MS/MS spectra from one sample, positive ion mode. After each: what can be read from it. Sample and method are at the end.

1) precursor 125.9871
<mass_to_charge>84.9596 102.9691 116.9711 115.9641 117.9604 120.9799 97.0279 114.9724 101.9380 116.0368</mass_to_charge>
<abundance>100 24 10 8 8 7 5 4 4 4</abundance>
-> Likely inorganic or metal-containing ion. Observed at 14.9 min.

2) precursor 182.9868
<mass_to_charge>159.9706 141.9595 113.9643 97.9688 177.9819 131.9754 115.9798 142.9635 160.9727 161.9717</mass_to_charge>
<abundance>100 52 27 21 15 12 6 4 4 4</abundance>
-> Likely inorganic or metal-containing ion. Observed at 14.9 min.

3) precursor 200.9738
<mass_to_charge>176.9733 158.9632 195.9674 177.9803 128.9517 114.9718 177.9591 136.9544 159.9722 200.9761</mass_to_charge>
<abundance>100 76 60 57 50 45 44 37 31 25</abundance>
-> Likely inorganic or metal-containing ion. Observed at 14.9 min.

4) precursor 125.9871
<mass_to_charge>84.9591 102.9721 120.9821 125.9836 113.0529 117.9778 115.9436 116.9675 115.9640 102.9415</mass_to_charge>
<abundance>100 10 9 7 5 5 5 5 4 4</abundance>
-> Likely calcium adduct ion: CaC3H4NO2+. Observed at 14.9 min.

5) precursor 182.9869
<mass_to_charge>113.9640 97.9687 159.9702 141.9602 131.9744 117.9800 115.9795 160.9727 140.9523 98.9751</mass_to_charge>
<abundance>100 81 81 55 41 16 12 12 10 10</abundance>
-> Likely inorganic or metal-containing ion. Observed at 15.0 min.

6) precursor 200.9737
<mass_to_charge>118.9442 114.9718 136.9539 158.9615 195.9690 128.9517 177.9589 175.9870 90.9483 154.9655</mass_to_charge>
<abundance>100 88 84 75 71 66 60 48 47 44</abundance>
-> Likely inorganic or metal-containing ion. Observed at 15.0 min.

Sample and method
Organism or sample type: Mus musculus
Mass spectrometer: maXis
Extract: ethanol-water (9:1)
Health: NASH, obese, no b or t cells
Method: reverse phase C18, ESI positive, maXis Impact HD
Antibiotics: none
Material: feces
Treatment: high-fat diet
Strain: C57Bl/6
Time: 6 months
Dataset: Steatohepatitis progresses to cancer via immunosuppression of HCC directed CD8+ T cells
